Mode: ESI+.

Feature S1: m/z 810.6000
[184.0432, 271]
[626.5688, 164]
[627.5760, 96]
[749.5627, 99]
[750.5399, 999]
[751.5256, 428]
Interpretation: Likely the lipid PC 38:4 (C46H84NO8P, [M+H]+). A better scan would help confirm this. (p = 0.78). RT = 1261 s.
Annotated peaks: m/z 626.5688 C38H76NO5+ (loss of C8H9O3P) | m/z 750.5399 C43H77NO7P+ (loss of C3H8O) | m/z 751.5256 C43H76O8P+ (loss of C3H9N)

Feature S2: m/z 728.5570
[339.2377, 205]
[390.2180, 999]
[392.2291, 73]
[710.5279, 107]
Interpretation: Ion formula probably C41H79NO7P+. (p = 0.51). RT = 1317 s.
Annotated peaks: m/z 390.2180 C22H33NO3P+

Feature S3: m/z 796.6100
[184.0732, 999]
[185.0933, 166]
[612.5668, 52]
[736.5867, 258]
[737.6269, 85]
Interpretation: A weak lead: PC O-38:5, C46H84NO7P, [M+H]+. The selected precursor is its M+2 isotope peak. (p = 0.54). RT = 1208 s

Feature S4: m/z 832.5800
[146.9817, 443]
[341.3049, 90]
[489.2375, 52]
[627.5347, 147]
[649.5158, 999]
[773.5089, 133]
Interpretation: A weak lead: PC 38:4, C46H84NO8P, [M+Na]+. (p = 0.50). RT = 1246 s.
Annotated peaks: m/z 146.9817 C2H5NaO4P+ | m/z 341.3049 C21H41O3+ | m/z 489.2375 C25H39NaO6P+ | m/z 627.5347 C41H71O4+ | m/z 773.5089 C43H75NaO8P+ (loss of C3H9N)

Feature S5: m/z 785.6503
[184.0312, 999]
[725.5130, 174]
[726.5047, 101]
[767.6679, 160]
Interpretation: Likely the lipid SM 40:2;O2 (C45H89N2O6P, [M+H]+). (p = 0.81). RT = 1321 s

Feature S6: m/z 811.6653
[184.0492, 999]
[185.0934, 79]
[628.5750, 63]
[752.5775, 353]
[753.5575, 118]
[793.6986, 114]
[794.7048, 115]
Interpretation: Likely the lipid SM 42:3;O2 (C47H91N2O6P, [M+H]+). A better scan would help confirm this. (p = 0.88). RT = 1331 s.
Annotated peaks: m/z 185.0934 C6H18O4P+

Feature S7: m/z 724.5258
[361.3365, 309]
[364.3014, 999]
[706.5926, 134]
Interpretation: Ion formula probably C41H75NO7P+. A better scan would help confirm this. RT = 1212 s

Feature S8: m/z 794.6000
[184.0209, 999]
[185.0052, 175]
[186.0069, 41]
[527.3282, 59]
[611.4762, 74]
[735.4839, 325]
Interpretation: Ion formula probably C46H85NO7P+. A better scan would help confirm this. Much of the strong signal is not assigned to this ion. RT = 1195 s

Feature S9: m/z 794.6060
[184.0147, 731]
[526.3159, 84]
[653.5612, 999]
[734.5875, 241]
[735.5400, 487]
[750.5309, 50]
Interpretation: A weak lead: PC 38:3, C46H86NO8P, [M+H-H2O]+. A better scan would help confirm this. (p = 0.62). RT = 1302 s.
Annotated peaks: m/z 184.0147 C7H7NO3P+ | m/z 653.5612 C40H78O4P+ (loss of C6H7NO3)

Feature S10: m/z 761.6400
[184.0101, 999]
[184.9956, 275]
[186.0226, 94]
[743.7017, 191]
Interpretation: Ion formula probably C43H88N2O6P+. The selected precursor is its M+2 isotope peak. RT = 1335 s

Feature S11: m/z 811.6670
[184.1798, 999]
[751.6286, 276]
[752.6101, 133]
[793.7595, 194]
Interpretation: The ion is C47H92N2O6P+. A better scan would help confirm this. Much of the strong signal is not assigned to this ion. RT = 1351 s

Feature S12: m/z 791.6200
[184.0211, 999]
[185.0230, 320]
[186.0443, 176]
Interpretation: Ion formula probably C47H84NO8+. RT = 1329 s

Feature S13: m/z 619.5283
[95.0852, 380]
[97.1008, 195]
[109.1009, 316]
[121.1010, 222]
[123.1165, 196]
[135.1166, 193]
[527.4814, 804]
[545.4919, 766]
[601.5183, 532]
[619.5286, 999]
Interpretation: Ion formula probably C39H71O5+. RT = 1351 s.
Annotated peaks: m/z 95.0852 C7H11+ | m/z 97.1008 C7H13+ | m/z 109.1009 C8H13+ | m/z 121.1010 C9H13+ | m/z 123.1165 C9H15+ | m/z 135.1166 C10H15+ | m/z 527.4814 C36H63O2+ (loss of C3H8O3) | m/z 545.4919 C36H65O3+ (loss of C3H6O2) | m/z 601.5183 C39H69O4+ (loss of H2O) | m/z 619.5286 C39H71O5+ precursor

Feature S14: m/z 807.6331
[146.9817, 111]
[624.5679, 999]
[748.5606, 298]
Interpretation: A weak lead: SM 40:2;O2, C45H89N2O6P, [M+Na]+. (p = 0.51). RT = 1348 s.
Annotated peaks: m/z 146.9817 C2H5NaO4P+ | m/z 624.5679 C40H75NNaO2+ (loss of C5H14NO4P) | m/z 748.5606 C42H80NNaO6P+ (loss of C3H9N)

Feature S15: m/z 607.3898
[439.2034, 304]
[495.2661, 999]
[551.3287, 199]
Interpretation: Likely formula C38H55O4P ([M+H]+, ion C38H56O4P+). (p = 0.88). RT = 1273 s.
Ranked candidates for C38H55O4P [M+H]+: CC(C)(C)c1ccc(OP(=O)(Oc2ccc(C(C)(C)C)cc2C(C)(C)C)Oc2ccc(C(C)(C)C)cc2C(C)(C)C)cc1 (in silico) 0.16 | (2-tert-butylphenyl) bis(2,4-ditert-butylphenyl) phosphate, CC(C)(C)c1ccc(OP(=O)(Oc2ccccc2C(C)(C)C)Oc2ccc(C(C)(C)C)cc2C(C)(C)C)c(C(C)(C)C)c1 0.04 | none of these 0.80
Annotated peaks: m/z 439.2034 C26H32O4P+ (loss of C12H24) | m/z 495.2661 C30H40O4P+ (loss of C8H16) | m/z 551.3287 C34H48O4P+ (loss of C4H8)

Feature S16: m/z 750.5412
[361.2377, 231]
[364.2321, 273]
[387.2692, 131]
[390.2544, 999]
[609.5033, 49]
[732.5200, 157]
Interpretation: The ion is C43H77NO7P+. A better scan would help confirm this. (p = 0.92). RT = 1222 s.
Annotated peaks: m/z 361.2377 C22H33O4+ | m/z 387.2692 C28H35O+

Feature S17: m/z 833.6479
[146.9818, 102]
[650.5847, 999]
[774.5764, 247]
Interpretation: Likely formula C47H91N2O6P ([M+Na]+, ion C47H91N2NaO6P+). (p = 0.82). RT = 1346 s.
Annotated peaks: m/z 146.9818 C2H5NaO4P+ | m/z 774.5764 C44H82NNaO6P+ (loss of C3H9N)

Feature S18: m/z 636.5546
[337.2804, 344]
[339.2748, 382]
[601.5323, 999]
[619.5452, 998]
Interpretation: Ion formula probably C39H74NO5+. Much of the strong signal is not assigned to this ion. RT = 1348 s

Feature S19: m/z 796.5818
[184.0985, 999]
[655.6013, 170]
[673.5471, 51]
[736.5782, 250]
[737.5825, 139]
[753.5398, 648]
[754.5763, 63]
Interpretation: Ion formula probably C45H83NO8P+. A better scan would help confirm this. (p = 0.79). RT = 1198 s.
Annotated peaks: m/z 655.6013 C44H79O3+ (loss of CH4NO5P) | m/z 736.5782 C44H81O6P+• | m/z 737.5825 C44H82O6P+ (loss of CHNO2) | m/z 753.5398 C43H78O8P+ (loss of C2H5N) | m/z 754.5763 C43H81NO7P+ (loss of C2H2O)

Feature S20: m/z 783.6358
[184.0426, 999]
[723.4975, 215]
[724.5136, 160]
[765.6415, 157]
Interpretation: Likely the lipid SM 40:3;O2 (C45H87N2O6P, [M+H]+). A better scan would help confirm this. (p = 0.76). RT = 1249 s

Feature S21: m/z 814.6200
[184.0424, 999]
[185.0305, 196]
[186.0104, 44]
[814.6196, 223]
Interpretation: Ion formula probably C46H87NO8P+. The selected precursor is its M+2 isotope peak. RT = 1302 s

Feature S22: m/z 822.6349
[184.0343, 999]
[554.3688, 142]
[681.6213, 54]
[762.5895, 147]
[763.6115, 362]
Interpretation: Ion formula probably C48H89NO7P+. Much of the strong signal is not assigned to this ion. RT = 1352 s

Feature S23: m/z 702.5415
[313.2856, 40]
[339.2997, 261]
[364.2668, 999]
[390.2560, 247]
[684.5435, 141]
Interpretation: Ion formula probably C39H77NO7P+. A better scan would help confirm this. RT = 1307 s

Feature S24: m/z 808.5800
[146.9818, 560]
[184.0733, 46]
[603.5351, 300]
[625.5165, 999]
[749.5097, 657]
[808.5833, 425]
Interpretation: Ion formula probably C44H84NNaO8P+. Likely class: Glycerophospholipids. (p = 0.64). RT = 1255 s.
Annotated peaks: m/z 146.9818 C2H5NaO4P+ | m/z 603.5351 C39H71O4+ | m/z 749.5097 C41H75NaO8P+ (loss of C3H9N) | m/z 808.5833 C44H84NNaO8P+ precursor

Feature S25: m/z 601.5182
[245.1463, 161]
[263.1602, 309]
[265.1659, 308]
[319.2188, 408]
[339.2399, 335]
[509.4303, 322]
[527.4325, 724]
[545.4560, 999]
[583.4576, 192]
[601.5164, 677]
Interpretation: Ion formula probably C39H69O4+. A better scan would help confirm this. Much of the strong signal is not assigned to this ion. RT = 1350 s

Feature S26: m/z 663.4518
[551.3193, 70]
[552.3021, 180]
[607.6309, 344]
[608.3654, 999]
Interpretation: The ion is C42H64O4P+. A better scan would help confirm this. Much of the strong signal is not assigned to this ion. RT = 1269 s

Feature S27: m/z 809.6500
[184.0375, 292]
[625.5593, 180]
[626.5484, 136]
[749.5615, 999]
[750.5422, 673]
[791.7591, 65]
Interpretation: Ion formula probably C47H90N2O6P+. A better scan would help confirm this. Much of the strong signal is not assigned to this ion. RT = 1273 s

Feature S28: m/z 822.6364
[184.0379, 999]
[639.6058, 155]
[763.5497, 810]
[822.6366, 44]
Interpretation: Ion formula probably C48H89NO7P+. A better scan would help confirm this. RT = 1306 s

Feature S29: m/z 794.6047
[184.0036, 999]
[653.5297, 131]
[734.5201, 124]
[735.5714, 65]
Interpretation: Ion formula probably C46H85NO7P+. (p = 0.53). RT = 1253 s

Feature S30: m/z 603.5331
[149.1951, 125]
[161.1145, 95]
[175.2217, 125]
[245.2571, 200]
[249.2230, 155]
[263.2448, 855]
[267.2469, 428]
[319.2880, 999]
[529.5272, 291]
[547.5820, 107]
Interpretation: Ion formula probably C39H71O4+. A better scan would help confirm this. Much of the strong signal is not assigned to this ion. RT = 1279 s

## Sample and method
Organism: Homo sapiens
Mass spectrometer: LTQ Velos ETD
Method: LC-MS/MS lipidomics, positive mode
Clinical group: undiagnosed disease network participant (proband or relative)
Material: blood plasma
Title: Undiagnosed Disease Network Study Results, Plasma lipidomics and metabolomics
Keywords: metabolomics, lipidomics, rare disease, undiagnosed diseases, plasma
